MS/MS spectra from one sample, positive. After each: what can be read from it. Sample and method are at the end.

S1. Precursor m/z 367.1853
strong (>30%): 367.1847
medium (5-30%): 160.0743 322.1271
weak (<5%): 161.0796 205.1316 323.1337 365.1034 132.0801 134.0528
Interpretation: Tentatively CN(C)CCc1c[nH]c2ccc(OC3OC(CO)C(O)C(O)C3O)cc12 or a related isomer (C18H26N2O6, [M+H]+). (p = 0.54). RT = 0.7 min.
Chance of each structure for C18H26N2O6 [M+H]+: CN(C)CCc1c[nH]c2ccc(OC3OC(CO)C(O)C(O)C3O)cc12, p=54% | CN(C)CCc1c[nH]c2cc(OC3OC(CO)C(O)C(O)C3O)ccc12, p=18% | other, p=28%
Peaks: 132.0801 C9H10N+ | 160.0743 C10H10NO+ | 205.1316 C12H17N2O+ | 322.1271 C16H20NO6+ (C2H7N lost) | 367.1847 C18H27N2O6+ (precursor)

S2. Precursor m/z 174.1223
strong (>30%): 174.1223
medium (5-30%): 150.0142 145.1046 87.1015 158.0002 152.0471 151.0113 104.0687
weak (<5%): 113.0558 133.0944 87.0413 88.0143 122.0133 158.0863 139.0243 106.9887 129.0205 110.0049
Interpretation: By mass alone: 104.0687 C4H10NO2+. RT = 0.5 min

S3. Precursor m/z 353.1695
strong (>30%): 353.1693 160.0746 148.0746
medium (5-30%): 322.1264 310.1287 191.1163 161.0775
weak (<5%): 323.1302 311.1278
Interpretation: Tentatively CNCCc1c[nH]c2ccc(OC3OC(CO)C(O)C(O)C3O)cc12 or a related isomer (C17H24N2O6, [M+H]+). Class: Organooxygen compounds. (p = 0.64). RT = 0.6 min.
Chance of each structure for C17H24N2O6 [M+H]+: CNCCc1c[nH]c2ccc(OC3OC(CO)C(O)C(O)C3O)cc12, p=64% | CNCCc1c[nH]c2cc(OC3OC(CO)C(O)C(O)C3O)ccc12 (in silico), p=3% | other, p=33%
Peaks: 148.0746 C9H10NO+ | 160.0746 C10H10NO+ | 191.1163 C11H15N2O+ | 310.1287 C15H20NO6+ (C2H5N lost) | 322.1264 C16H20NO6+ (CH5N lost) | 353.1693 C17H25N2O6+ (precursor)

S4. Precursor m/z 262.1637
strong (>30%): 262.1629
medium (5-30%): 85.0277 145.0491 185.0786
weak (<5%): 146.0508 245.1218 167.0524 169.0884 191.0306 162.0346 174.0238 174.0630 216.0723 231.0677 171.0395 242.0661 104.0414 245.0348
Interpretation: Best ion formula, uncertain: C12H24NO5+. This scan alone may not settle the call. (p = 0.79). RT = 0.6 min.
Peaks: 85.0277 C4H5O2+ | 145.0491 C6H9O4+ | 185.0786 C9H13O4+ (C3H11NO lost) | 262.1629 C12H24NO5+ (precursor)

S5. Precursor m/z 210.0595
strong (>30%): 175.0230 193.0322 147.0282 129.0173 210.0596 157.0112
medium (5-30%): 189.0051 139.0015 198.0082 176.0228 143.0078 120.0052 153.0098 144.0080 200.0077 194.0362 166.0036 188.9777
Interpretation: Likely Citric acid, O=C(O)CC(O)(CC(=O)O)C(=O)O (C6H8O7, [M+NH4]+). Class: Carboxylic acids and derivatives. (p = 0.78). RT = 0.4 min.
Chance of each structure for C6H8O7 [M+NH4]+: Citric acid, O=C(O)CC(O)(CC(=O)O)C(=O)O, p=78% | Isocitric acid, O=C(O)CC(C(=O)O)C(O)C(=O)O, p=3% | other, p=19%
Peaks: 129.0173 C5H5O4+ (CH7NO3 lost) | 147.0282 C5H7O5+ (CH5NO2 lost) | 157.0112 C6H5O5+ (2 H2O + NH3 lost) | 175.0230 C6H7O6+ (H2O + NH3 lost) | 193.0322 C6H9O7+ (NH3 lost) | 210.0596 C6H12NO7+ (precursor)

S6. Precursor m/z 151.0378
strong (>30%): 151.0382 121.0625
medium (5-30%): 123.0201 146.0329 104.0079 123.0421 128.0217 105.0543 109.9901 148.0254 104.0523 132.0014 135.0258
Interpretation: Best ion formula, uncertain: C8H7O3+. This scan alone may not settle the call. Some main peaks are unassigned, so the spectrum may be mixed. RT = 0.5 min

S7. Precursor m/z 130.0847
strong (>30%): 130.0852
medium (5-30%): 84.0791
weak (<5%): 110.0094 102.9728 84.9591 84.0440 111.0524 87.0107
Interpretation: Neutral losses: CH2O2 to 84.0791. By mass alone: 84.0791 C5H10N+, 84.0440 C4H6NO+. Possible markers: 84.0791 (lysine or pipecolate immonium). RT = 0.4 min

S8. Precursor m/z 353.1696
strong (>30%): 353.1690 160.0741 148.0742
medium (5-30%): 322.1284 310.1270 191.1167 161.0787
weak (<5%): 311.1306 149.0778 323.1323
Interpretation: Tentatively CNCCc1c[nH]c2ccc(OC3OC(CO)C(O)C(O)C3O)cc12 or a related isomer (C17H24N2O6, [M+H]+). Class: Organooxygen compounds. (p = 0.64). RT = 0.6 min.
Chance of each structure for C17H24N2O6 [M+H]+: CNCCc1c[nH]c2ccc(OC3OC(CO)C(O)C(O)C3O)cc12, p=64% | CNCCc1c[nH]c2cc(OC3OC(CO)C(O)C(O)C3O)ccc12 (in silico), p=3% | other, p=33%
Peaks: 148.0742 C9H10NO+ | 160.0741 C10H10NO+ | 191.1167 C11H15N2O+ | 310.1270 C15H20NO6+ (C2H5N lost) | 322.1284 C16H20NO6+ (CH5N lost) | 353.1690 C17H25N2O6+ (precursor)

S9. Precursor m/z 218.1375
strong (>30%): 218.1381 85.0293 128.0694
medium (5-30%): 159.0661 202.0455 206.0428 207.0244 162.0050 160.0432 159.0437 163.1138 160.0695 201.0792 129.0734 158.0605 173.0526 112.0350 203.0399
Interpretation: Ion formula C10H20NO4+; adduct and structure open. RT = 0.5 min

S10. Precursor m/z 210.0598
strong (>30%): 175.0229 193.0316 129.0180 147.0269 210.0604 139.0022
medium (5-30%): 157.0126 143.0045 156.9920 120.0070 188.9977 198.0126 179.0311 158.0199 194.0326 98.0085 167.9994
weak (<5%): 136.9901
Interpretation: Likely Citric acid, O=C(O)CC(O)(CC(=O)O)C(=O)O (C6H8O7, [M+NH4]+). Class: Carboxylic acids and derivatives. (p = 0.78). RT = 0.4 min.
Chance of each structure for C6H8O7 [M+NH4]+: Citric acid, O=C(O)CC(O)(CC(=O)O)C(=O)O, p=78% | Isocitric acid, O=C(O)CC(C(=O)O)C(O)C(=O)O, p=3% | other, p=19%
Peaks: 129.0180 C5H5O4+ (CH7NO3 lost) | 147.0269 C5H7O5+ (CH5NO2 lost) | 157.0126 C6H5O5+ (2 H2O + NH3 lost) | 175.0229 C6H7O6+ (H2O + NH3 lost) | 193.0316 C6H9O7+ (NH3 lost) | 210.0604 C6H12NO7+ (precursor)

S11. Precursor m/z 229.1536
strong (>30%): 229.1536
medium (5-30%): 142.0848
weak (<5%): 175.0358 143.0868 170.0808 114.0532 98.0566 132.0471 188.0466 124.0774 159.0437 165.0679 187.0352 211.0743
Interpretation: Best ion formula, uncertain: C11H21N2O3+. (p = 0.86). RT = 0.6 min.
Peaks: 114.0532 C5H8NO2+ | 142.0848 C7H12NO2+ (C4H9NO lost) | 170.0808 C8H12NO3+ (C3H9N lost) | 229.1536 C11H21N2O3+ (precursor)

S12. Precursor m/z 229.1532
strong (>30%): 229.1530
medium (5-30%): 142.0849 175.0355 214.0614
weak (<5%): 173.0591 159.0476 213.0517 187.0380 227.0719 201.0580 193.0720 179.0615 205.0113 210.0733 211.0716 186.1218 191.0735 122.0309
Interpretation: Best ion formula, uncertain: C11H21N2O3+. This scan alone may not settle the call. RT = 0.5 min

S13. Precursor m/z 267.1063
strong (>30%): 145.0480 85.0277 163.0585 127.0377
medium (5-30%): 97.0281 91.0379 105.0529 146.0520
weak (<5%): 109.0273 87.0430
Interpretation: Best ion formula, uncertain: C10H19O8+. (p = 0.57). RT = 0.6 min.
Peaks: 85.0277 C4H5O2+ | 87.0430 C4H7O2+ | 91.0379 C3H7O3+ | 97.0281 C5H5O2+ | 105.0529 C4H9O3+ | 109.0273 C6H5O2+ | 127.0377 C6H7O3+ | 145.0480 C6H9O4+ | 163.0585 C6H11O5+

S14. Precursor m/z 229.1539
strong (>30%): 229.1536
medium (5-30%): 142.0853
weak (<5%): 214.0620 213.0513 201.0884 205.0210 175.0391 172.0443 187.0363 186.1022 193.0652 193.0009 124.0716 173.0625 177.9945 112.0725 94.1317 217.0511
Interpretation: Best ion formula, uncertain: C11H21N2O3+. This scan alone may not settle the call. RT = 0.4 min

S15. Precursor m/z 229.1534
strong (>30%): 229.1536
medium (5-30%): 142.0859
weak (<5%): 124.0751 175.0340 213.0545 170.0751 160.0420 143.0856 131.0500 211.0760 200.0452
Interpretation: Best ion formula, uncertain: C11H21N2O3+. (p = 0.86). RT = 0.6 min.
Peaks: 124.0751 C7H10NO+ | 142.0859 C7H12NO2+ (C4H9NO lost) | 229.1536 C11H21N2O3+ (precursor)

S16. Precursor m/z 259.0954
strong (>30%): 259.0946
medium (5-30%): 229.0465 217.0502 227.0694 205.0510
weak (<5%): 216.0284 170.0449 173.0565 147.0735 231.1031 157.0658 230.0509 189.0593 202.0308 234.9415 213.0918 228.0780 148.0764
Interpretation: Best ion formula, uncertain: C15H15O4+. RT = 0.5 min

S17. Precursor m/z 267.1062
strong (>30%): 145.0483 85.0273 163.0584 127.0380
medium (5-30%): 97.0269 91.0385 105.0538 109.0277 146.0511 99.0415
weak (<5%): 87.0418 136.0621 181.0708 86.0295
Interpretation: Best ion formula, uncertain: C10H19O8+. (p = 0.57). RT = 0.6 min.
Peaks: 85.0273 C4H5O2+ | 91.0385 C3H7O3+ | 97.0269 C5H5O2+ | 105.0538 C4H9O3+ | 109.0277 C6H5O2+ | 127.0380 C6H7O3+ | 145.0483 C6H9O4+ | 163.0584 C6H11O5+

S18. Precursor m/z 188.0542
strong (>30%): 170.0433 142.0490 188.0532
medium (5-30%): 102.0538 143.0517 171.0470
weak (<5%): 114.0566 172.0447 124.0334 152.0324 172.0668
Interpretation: Ion formula C7H10NO5+; adduct and structure open. This scan alone may not settle the call. (p = 0.95). RT = 0.4 min.
Peaks: 102.0538 C4H8NO2+ (C3H2O3 lost) | 142.0490 C6H8NO3+ (CH2O2 lost) | 170.0433 C7H8NO4+ (H2O lost) | 188.0532 C7H10NO5+ (precursor)

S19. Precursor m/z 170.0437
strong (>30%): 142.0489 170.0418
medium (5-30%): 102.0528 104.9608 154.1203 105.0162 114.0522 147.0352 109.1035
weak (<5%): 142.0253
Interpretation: Neutral losses: CO to 142.0489. Tentative formulas, best first: C7H8NO4+ (56% of fragment height). If right, neutral C7H7NO4, [M+H]+. Assuming C7H8NO4+: peaks explained: 142.0489 C6H8NO3+, 105.0162 C3H5O4+. RT = 0.4 min

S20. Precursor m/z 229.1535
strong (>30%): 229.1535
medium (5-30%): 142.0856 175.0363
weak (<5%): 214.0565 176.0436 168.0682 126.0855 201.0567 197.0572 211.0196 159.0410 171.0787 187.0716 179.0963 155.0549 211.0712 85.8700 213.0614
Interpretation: Best ion formula, uncertain: C11H21N2O3+. This scan alone may not settle the call. RT = 0.5 min

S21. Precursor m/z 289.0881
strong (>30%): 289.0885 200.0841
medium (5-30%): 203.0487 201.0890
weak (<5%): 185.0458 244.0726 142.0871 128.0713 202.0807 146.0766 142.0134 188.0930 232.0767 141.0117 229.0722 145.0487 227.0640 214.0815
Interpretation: Ion formula C10H18NaO8+; adduct and structure open. This scan alone may not settle the call. RT = 0.6 min

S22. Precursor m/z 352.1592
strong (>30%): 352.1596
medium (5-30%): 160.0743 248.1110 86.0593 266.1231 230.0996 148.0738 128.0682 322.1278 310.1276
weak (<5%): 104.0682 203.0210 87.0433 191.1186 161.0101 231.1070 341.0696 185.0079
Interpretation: By mass alone: 87.0433 C4H7O2+, 86.0593 C4H8NO+. RT = 0.6 min

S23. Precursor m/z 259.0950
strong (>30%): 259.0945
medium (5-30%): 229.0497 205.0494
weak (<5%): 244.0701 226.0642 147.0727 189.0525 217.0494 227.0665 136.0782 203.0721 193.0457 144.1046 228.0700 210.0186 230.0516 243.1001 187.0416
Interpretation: Best ion formula, uncertain: C15H15O4+. RT = 0.5 min

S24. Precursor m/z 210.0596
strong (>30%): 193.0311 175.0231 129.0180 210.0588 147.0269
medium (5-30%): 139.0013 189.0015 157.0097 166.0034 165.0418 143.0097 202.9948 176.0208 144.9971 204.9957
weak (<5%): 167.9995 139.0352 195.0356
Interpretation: Likely Citric acid, O=C(O)CC(O)(CC(=O)O)C(=O)O (C6H8O7, [M+NH4]+). Class: Carboxylic acids and derivatives. (p = 0.77). RT = 0.3 min.
Chance of each structure for C6H8O7 [M+NH4]+: Citric acid, O=C(O)CC(O)(CC(=O)O)C(=O)O, p=77% | Isocitric acid, O=C(O)CC(C(=O)O)C(O)C(=O)O, p=3% | other, p=20%
Peaks: 129.0180 C5H5O4+ (CH7NO3 lost) | 147.0269 C5H7O5+ (CH5NO2 lost) | 175.0231 C6H7O6+ (H2O + NH3 lost) | 193.0311 C6H9O7+ (NH3 lost) | 210.0588 C6H12NO7+ (precursor)

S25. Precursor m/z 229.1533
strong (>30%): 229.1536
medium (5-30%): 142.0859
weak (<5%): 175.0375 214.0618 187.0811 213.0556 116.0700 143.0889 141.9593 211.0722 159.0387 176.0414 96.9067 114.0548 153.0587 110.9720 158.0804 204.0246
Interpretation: Best ion formula, uncertain: C11H21N2O3+. This scan alone may not settle the call. (p = 0.84). RT = 0.4 min.
Peaks: 114.0548 C5H8NO2+ | 116.0700 C5H10NO2+ | 142.0859 C7H12NO2+ (C4H9NO lost) | 158.0804 C7H12NO3+ (C4H9N lost) | 229.1536 C11H21N2O3+ (precursor)

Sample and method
Organism or sample type: Citrus sinensis
Mass spectrometer: maXis 4G
Preparation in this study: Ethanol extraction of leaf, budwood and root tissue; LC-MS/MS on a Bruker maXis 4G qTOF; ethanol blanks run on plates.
Setting: orchard grove
Material: Budwood
Genotype: rootstock Swingle
Disease rating: 3
Extract: ethanol
Strain: Valencia scion
Dataset: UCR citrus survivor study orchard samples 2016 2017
